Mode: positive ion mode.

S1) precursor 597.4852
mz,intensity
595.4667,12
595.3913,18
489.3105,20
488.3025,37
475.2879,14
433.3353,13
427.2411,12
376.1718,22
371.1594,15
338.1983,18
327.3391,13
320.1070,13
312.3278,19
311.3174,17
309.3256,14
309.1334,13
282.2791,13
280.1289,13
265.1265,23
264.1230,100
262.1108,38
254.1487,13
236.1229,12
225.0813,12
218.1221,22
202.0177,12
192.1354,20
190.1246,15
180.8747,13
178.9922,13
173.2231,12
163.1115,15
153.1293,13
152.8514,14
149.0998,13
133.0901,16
Ion formula probably C34H65N2O6+. Another ion of the same compound would help confirm this. Much of the strong signal is not assigned to this ion. It comes off at 629 s.

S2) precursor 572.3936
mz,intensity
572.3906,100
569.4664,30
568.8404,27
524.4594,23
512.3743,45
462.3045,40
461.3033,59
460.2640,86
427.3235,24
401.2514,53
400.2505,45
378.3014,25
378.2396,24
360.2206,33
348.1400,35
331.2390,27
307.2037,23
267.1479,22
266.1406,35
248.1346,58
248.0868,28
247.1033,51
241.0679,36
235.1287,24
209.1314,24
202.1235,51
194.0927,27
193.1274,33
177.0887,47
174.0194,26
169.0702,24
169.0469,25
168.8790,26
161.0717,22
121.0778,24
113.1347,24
Neutral losses: C2H4O2 to 512.3743. Formula: undetermined. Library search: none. It comes off at 600 s.

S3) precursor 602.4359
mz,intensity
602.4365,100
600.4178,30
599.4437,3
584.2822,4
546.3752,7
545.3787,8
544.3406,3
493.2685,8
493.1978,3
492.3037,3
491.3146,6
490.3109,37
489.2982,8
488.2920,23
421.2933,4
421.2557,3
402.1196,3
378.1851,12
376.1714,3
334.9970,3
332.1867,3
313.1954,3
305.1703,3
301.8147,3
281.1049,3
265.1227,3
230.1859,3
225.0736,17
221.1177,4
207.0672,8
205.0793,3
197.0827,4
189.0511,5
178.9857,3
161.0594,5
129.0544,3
Ion formula probably C34H61NNaO6+. A better scan would help confirm this. It comes off at 625 s.

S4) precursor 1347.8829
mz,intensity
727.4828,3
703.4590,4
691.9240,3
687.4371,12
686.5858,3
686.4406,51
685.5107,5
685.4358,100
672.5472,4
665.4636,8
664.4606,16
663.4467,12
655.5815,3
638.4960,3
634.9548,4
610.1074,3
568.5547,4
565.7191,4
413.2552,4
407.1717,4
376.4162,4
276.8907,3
Ion formula probably C84H126NaO8P2+. Another ion of the same compound would help confirm this. Much of the strong signal is not assigned to this ion. It comes off at 602 s.

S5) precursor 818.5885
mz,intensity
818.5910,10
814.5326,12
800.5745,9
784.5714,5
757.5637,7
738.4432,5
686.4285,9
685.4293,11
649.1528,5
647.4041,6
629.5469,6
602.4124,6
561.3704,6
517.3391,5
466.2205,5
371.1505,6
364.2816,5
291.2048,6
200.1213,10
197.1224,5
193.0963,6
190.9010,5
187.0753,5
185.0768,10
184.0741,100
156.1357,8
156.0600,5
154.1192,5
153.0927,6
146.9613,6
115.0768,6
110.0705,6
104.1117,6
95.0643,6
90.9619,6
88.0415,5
Likely the lipid PC 36:2;O2 (C44H84NO10P, [M+H]+). It comes off at 603 s.
Annotated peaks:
- m/z 818.5910 C44H85NO10P+ precursor
- m/z 629.5469 C41H73O4+ (C3H12NO6P lost)
- m/z 466.2205 C20H37NO9P+
- m/z 371.1505 C21H23O6+
- m/z 187.0753 C12H11O2+
- m/z 184.0741 C5H15NO4P+

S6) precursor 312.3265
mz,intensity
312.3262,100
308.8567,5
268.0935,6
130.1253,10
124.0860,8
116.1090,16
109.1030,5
Ion formula probably C20H42NO+. A better scan would help confirm this. It comes off at 604 s.

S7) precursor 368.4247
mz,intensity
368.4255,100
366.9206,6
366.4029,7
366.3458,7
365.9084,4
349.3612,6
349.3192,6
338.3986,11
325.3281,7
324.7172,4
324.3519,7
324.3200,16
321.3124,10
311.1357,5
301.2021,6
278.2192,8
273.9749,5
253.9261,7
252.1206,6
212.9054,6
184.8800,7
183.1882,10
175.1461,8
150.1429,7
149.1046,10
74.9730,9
Ion formula probably C25H54N+. It comes off at 608 s.

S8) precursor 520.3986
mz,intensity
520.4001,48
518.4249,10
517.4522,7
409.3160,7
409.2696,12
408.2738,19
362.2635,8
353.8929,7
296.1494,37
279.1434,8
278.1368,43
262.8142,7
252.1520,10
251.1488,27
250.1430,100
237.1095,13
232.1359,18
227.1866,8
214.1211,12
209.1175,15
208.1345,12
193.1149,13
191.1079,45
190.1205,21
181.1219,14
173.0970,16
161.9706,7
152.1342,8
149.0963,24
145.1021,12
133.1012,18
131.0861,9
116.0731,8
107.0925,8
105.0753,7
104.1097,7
Ion formula probably C31H54NO5+. A better scan would help confirm this. It comes off at 618 s.
Annotated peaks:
- m/z 520.4001 C31H54NO5+ precursor
- m/z 408.2738 C23H38NO5+ (C8H16 lost)
- m/z 296.1494 C15H22NO5+
- m/z 250.1430 C14H20NO3+
- m/z 209.1175 C12H17O3+
- m/z 208.1345 C12H18NO2+
- m/z 181.1219 C11H17O2+
- m/z 173.0970 C12H13O+
- m/z 149.0963 C10H13O+
- m/z 145.1021 C11H13+
- m/z 133.1012 C10H13+
- m/z 131.0861 C10H11+

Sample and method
Sample origin: Mus musculus
MS platform: maXis
Health: healthy
Genotype: germ free
Method: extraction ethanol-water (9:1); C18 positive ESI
Extract: ethanol-water (9:1)
Sex: female
Data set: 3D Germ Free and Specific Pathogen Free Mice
Keywords: mouse
Accession: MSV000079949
